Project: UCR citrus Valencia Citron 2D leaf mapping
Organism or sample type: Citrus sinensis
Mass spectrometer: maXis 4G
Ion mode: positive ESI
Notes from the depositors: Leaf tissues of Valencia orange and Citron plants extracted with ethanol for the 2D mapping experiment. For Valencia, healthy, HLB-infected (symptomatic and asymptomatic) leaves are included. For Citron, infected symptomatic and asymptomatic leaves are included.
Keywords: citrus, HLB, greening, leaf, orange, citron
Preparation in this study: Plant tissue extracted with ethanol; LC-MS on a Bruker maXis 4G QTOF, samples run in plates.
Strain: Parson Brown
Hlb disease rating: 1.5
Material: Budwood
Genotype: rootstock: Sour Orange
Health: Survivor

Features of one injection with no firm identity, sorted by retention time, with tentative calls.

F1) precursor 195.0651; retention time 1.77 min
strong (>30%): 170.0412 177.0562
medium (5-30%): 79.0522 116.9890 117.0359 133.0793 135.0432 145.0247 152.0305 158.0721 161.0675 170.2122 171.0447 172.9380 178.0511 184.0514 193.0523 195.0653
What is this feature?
Ion formula C10H11O4+; adduct and structure open.

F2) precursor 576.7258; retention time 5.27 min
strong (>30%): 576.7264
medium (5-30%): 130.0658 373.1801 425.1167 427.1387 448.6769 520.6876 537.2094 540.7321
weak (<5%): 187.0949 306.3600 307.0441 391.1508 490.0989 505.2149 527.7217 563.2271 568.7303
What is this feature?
By mass alone: 130.0658 C9H8N+.

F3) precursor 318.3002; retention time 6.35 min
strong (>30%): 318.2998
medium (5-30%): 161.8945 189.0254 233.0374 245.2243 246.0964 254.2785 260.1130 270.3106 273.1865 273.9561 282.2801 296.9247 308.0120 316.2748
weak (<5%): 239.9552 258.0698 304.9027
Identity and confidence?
Tentative composition C18H40NO3+.
